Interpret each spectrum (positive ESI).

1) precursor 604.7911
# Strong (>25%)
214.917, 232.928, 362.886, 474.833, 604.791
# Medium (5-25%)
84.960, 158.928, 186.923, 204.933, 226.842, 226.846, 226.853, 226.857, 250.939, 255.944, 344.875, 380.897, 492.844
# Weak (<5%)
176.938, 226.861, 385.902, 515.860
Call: Reads as inorganic or metal-containing ion. Confidence 0.80. Energy setting: 30.

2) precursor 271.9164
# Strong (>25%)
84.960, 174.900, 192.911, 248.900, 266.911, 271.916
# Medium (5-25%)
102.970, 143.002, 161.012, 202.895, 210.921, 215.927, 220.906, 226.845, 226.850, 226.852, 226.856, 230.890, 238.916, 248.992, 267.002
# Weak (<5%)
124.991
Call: Reads as inorganic or metal-containing ion. Confidence 0.80. Energy setting: 30.

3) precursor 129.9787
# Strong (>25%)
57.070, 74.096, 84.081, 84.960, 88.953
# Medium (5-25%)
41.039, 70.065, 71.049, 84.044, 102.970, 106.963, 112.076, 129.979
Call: No confident formula. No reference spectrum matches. Energy setting: 30.

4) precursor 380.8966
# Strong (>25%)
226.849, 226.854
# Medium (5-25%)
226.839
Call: Reads as inorganic or metal-containing ion. Confidence 0.65. Energy setting: 30.

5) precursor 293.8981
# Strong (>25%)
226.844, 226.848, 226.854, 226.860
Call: Reads as inorganic or metal-containing ion. Confidence 0.65. Energy setting: 30.

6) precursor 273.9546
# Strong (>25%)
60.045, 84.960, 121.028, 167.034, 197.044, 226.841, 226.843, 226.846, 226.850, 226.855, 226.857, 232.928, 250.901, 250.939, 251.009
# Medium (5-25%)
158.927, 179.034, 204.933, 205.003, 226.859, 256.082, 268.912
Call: Reads as inorganic or metal-containing ion. Confidence 0.65. Energy setting: 30.

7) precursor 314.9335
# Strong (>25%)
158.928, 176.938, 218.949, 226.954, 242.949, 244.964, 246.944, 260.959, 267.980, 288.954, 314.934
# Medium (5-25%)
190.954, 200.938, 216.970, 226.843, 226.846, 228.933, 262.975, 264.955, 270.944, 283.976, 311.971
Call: Reads as inorganic or metal-containing ion. Confidence 0.80. Energy setting: 30.

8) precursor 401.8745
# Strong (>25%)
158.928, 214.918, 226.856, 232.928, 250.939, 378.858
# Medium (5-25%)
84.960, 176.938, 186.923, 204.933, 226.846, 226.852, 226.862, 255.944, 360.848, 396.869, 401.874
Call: Reads as inorganic or metal-containing ion. Confidence 0.80. Energy setting: 30.

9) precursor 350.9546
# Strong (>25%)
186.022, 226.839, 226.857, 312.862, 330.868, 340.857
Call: Reads as inorganic or metal-containing ion. Confidence 0.65. Energy setting: 30.

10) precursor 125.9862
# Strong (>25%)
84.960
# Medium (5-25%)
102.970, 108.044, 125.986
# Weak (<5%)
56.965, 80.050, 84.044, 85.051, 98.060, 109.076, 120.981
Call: Reads as calcium adduct ion (CaC3H4NO2+). Confidence 0.65. Energy setting: 30.

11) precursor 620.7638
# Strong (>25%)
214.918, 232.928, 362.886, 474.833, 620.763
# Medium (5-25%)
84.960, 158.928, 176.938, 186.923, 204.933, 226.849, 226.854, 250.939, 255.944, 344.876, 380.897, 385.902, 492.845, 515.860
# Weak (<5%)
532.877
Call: Reads as inorganic or metal-containing ion. Confidence 0.80. Energy setting: 30.

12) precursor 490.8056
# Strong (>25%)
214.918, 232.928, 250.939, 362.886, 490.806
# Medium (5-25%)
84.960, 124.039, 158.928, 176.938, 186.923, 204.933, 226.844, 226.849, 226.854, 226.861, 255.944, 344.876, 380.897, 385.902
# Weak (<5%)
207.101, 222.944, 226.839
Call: Reads as inorganic or metal-containing ion. Confidence 0.80. Energy setting: 30.

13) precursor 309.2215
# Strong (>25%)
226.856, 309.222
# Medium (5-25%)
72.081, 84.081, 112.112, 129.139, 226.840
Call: Ion C13H30N3O5+, likely [M+H]+ of C13H29N3O5; structure open. What was isolated is the M+1 isotope of that ion. Confidence 0.86. Energy setting: 30.

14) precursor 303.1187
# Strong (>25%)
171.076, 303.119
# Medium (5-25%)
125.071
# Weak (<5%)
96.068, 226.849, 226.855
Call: Ion C12H19N2O7+, likely [M+H]+ of C12H18N2O7; structure open. Confidence 0.82. Energy setting: 30.
Candidates for C12H18N2O7 [M+H]+, with the chance of each: Cn1cncc1CC(OC1OCC(O)C(O)C1O)C(=O)O (in silico) 12%; none of these 88%
Peak assignments: 303.119 = precursor; 171.076 = C7H11N2O3+; 125.071 = C6H9N2O+

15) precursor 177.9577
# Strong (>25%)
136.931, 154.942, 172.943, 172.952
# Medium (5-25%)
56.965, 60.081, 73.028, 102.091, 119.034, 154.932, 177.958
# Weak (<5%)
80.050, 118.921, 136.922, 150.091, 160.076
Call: Reads as inorganic or metal-containing ion. Confidence 0.80. Energy setting: 30.
